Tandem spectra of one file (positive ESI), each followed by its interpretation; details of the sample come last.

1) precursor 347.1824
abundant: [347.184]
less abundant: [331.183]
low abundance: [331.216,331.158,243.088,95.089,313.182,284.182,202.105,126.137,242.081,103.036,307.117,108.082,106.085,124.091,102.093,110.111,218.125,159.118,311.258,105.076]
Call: Best ion formula, uncertain: C18H28NaO5+. A better scan would help confirm this. Elutes at 5.0 min.

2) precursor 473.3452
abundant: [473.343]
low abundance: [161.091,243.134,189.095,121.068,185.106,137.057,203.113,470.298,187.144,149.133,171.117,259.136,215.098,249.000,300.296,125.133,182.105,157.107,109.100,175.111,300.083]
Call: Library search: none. No confident formula. Low-mass fragments fit 149.133 C11H17+, 125.133 C9H17+. Elutes at 6.7 min.

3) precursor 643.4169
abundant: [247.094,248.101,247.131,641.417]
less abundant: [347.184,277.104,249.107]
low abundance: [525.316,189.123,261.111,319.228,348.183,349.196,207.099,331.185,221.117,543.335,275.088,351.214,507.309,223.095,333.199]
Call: Best ion formula, uncertain: C36H60NaO8+. Confidence 0.51. Elutes at 7.7 min.
Annotated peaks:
207.099: C10H16NaO3+
221.117: C13H17O3+
223.095: C10H16NaO4+
247.094: C12H16NaO4+
247.131: C13H20NaO3+
248.101: C12H17NaO4+•
261.111: C13H18NaO4+
277.104: C13H18NaO5+
319.228: C20H31O3+
347.184: C18H28NaO5+

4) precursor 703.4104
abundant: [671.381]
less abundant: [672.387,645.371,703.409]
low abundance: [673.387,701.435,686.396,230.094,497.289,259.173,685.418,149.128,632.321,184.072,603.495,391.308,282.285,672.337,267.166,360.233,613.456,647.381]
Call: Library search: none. No confident formula. Low-mass fragments fit 149.128 C6H17N2O2+. Elutes at 9.4 min.

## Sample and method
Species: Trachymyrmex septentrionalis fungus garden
Mass spectrometer: maXis
Study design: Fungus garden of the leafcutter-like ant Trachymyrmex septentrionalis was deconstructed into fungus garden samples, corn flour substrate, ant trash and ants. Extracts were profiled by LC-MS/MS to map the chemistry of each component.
Material: fungus garden
Extract: dichloromethane:methanol 2:1
Method: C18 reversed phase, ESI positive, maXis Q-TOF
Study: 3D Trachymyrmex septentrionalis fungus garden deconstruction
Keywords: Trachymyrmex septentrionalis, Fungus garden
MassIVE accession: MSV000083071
